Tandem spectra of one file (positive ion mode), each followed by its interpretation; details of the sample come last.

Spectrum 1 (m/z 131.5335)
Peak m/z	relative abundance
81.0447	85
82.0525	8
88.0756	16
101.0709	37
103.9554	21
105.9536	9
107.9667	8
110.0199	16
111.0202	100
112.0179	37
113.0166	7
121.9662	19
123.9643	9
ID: Unassigned.

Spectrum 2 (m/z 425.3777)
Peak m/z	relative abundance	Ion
81.0699	84	C6H9+
95.0856	76	C7H11+
425.3773	100	precursor
ID: Ion formula C30H49O+; adduct and structure open.

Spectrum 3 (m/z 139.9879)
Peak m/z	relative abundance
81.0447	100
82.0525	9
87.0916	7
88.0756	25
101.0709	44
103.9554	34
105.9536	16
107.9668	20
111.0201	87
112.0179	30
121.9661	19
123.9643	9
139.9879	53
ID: No annotation.

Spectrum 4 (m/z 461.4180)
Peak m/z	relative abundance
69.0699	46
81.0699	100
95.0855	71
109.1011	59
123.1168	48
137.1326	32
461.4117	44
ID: Likely formula C30H50O2 ([M+NH4]+, ion C30H54NO2+). What was isolated is the M+1 isotope of that ion.

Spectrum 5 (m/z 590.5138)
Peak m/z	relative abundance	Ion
174.1278	100	C12H16N+
572.5038	85	C37H66NO3+ (loss of H2O)
ID: Ion formula C37H68NO4+; adduct and structure open. This scan alone may not settle the call.

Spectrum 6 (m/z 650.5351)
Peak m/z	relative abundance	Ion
81.0447	8
88.0756	3
101.0709	3
111.0201	11
112.0178	5
139.9879	4
144.9822	63
145.9855	3
146.9803	28	C3HNO6+•
171.1492	5
184.9855	12
186.9809	5
201.9757	6
202.0777	100	C16H10+•
203.0809	13
340.3573	11	C22H46NO+
352.3393	3
421.3463	3
425.3777	4
434.3627	3
439.3569	12
440.3601	4
441.3730	6
456.3835	24
457.3867	8
460.4147	79	C30H54NO2+
461.3389	5
461.4181	27
462.4214	4
465.3701	5
476.4097	3
567.2962	4
575.4278	4
590.5140	5	C37H68NO4+ (loss of C2H4O2)
612.4959	2
650.5352	3	precursor
ID: Tentative composition C39H72NO6+.

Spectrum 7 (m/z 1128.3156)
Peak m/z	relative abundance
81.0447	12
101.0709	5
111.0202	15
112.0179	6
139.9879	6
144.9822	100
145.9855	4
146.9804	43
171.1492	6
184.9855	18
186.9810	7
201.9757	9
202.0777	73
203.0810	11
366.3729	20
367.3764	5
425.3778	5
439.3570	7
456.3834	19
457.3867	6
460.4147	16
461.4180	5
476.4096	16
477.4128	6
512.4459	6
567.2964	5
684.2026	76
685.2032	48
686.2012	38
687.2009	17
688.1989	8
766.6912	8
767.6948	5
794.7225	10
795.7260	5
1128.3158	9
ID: Fragments with one fitting formula: 171.1492 C9H19N2O+, 101.0709 C4H9N2O+, 81.0447 C4H5N2+.

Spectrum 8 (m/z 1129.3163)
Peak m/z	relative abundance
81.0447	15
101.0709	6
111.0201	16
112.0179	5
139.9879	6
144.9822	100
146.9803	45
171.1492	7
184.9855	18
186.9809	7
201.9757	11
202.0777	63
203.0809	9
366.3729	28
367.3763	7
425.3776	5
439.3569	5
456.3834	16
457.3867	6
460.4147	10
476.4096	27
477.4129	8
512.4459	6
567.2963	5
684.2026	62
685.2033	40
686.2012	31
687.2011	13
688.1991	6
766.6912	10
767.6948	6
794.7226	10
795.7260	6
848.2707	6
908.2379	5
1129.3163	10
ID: Fragments with one fitting formula: 171.1492 C9H19N2O+, 101.0709 C4H9N2O+, 81.0447 C4H5N2+.

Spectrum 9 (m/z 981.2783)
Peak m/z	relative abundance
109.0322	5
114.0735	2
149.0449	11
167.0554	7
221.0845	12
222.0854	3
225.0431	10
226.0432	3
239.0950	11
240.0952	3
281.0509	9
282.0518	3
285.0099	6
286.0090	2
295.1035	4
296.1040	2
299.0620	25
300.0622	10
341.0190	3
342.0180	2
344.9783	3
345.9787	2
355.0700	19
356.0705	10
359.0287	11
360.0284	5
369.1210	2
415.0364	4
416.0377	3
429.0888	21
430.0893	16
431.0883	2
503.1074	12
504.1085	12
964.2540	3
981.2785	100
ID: Mass differences fit NH3 to 964.2540. Fragments with one fitting formula: 149.0449 C5H9O5+.

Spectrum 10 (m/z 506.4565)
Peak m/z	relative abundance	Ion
140.1071	88	C8H14NO+
488.4464	100	C32H58NO2+ (loss of H2O)
ID: Ion formula C32H60NO3+; adduct and structure open.

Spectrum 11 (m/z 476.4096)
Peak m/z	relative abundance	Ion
81.0699	87	C6H9+
95.0856	100	C7H11+
ID: Tentative composition C30H54NO3+.

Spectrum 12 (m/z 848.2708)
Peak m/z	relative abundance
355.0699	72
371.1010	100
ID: Likely siloxane background ion. This scan alone may not settle the call.

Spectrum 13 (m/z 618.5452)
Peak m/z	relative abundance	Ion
81.0699	76	C6H9+
82.0651	63	C5H8N+
94.0651	100	C6H8N+
288.2323	44	C19H30NO+
600.5341	60	C39H70NO3+ (loss of H2O)
ID: Likely formula C39H71NO4 ([M+H]+, ion C39H72NO4+). This scan alone may not settle the call.

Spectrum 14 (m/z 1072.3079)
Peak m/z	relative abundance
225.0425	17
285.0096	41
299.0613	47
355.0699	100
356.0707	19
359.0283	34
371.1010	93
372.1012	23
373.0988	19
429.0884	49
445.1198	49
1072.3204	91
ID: Likely siloxane background ion.

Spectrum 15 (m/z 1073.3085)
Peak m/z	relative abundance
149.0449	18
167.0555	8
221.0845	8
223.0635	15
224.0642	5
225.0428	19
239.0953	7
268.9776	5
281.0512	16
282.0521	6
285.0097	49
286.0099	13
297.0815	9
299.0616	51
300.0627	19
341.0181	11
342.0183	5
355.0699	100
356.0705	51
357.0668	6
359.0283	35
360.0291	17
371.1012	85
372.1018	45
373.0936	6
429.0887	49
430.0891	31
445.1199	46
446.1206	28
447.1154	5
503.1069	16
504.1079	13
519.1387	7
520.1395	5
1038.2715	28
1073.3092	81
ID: Mass differences fit H2O + NH3 to 1038.2715. Fragments with one fitting formula: 149.0449 C5H9O5+.

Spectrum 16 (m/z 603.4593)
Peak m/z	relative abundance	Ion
67.0515	5
319.2245	1	C18H32NaO3+
603.4590	100	precursor
ID: Tentative composition C35H64NaO6+.
